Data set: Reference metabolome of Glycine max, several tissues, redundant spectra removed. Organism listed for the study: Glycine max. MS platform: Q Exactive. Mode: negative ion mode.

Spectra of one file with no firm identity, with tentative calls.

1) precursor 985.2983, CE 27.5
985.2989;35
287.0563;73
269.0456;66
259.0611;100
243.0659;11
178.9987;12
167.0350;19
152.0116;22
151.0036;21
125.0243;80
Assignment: By mass alone: 125.0243 C6H5O3-. No confident formula. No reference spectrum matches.

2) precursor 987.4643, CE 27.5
927.4576;25
665.2155;26 (C24H41O21-)
647.2054;100 (C24H39O20-)
383.1198;26 (C14H23O12-)
125.0243;34 (C6H5O3-)
113.0244;34 (C5H5O3-)
101.0244;54 (C4H5O3-)
89.0244;66 (C3H5O3-)
87.0088;41 (C3H3O3-)
71.0138;55 (C3H3O2-)
Assignment: Ion formula probably C44H75O24-. Estimated probability 0.63.

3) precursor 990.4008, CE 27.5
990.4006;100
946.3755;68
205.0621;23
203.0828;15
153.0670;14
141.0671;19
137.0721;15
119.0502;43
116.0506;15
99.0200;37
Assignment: By mass alone: 153.0670 C7H9N2O2-, 141.0671 C6H9N2O2-, 137.0721 C7H9N2O-, 116.0506 C8H6N-, 99.0200 C3H3N2O2-. No confident formula. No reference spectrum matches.

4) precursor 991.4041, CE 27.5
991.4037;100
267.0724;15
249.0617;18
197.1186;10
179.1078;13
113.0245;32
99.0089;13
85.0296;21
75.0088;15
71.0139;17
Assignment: By mass alone: 113.0245 C5H5O3-, 99.0089 C4H3O3-, 85.0296 C4H5O2-, 75.0088 C2H3O3-, 71.0139 C3H3O2-. No confident formula. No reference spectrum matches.

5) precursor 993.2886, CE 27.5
491.1775;100 (C21H31O13-)
267.0723;10 (C9H15O9-)
249.0616;16 (C9H13O8-)
179.1078;5 (C11H15O2-)
137.0971;6 (C9H13O-)
113.0245;13 (C5H5O3-)
99.0088;6 (C4H3O3-)
85.0295;11 (C4H5O2-)
75.0088;7 (C2H3O3-)
71.0138;8 (C3H3O2-)
Assignment: Ion formula probably C45H53O25-. Estimated probability 0.59.

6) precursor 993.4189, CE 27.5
993.4188;100 (C45H69O24- (precursor))
267.0721;15 (C9H15O9-)
249.0616;19 (C9H13O8-)
181.0871;7 (C10H13O3-)
179.1077;8 (C11H15O2-)
113.0245;28 (C5H5O3-)
99.0087;12 (C4H3O3-)
85.0294;25 (C4H5O2-)
75.0087;12 (C2H3O3-)
71.0138;16 (C3H3O2-)
Assignment: Ion formula probably C45H69O24-. Estimated probability 0.59.

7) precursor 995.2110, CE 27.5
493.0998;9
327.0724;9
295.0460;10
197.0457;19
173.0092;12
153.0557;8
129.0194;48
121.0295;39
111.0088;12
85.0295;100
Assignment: By mass alone: 173.0092 C6H5O6-, 153.0557 C8H9O3-, 129.0194 C5H5O4-, 111.0088 C5H3O3-, 85.0295 C4H5O2-. No confident formula. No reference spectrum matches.

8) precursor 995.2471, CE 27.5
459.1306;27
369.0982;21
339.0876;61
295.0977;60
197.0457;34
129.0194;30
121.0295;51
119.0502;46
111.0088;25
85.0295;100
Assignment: By mass alone: 129.0194 C5H5O4-, 111.0088 C5H3O3-, 85.0295 C4H5O2-. No confident formula. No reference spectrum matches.

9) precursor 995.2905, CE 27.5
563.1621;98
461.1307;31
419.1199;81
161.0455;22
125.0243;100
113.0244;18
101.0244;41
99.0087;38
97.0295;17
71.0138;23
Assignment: By mass alone: 161.0455 C6H9O5-, 125.0243 C6H5O3-, 113.0244 C5H5O3-, 101.0244 C4H5O3-, 99.0087 C4H3O3-, 97.0295 C5H5O2-, 71.0138 C3H3O2-. No confident formula. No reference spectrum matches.

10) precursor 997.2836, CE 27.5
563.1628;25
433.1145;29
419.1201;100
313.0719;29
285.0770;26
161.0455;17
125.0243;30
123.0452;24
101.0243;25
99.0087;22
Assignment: By mass alone: 161.0455 C6H9O5-, 125.0243 C6H5O3-, 123.0452 C7H7O2-, 101.0243 C4H5O3-, 99.0087 C4H3O3-. No confident formula. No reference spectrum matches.
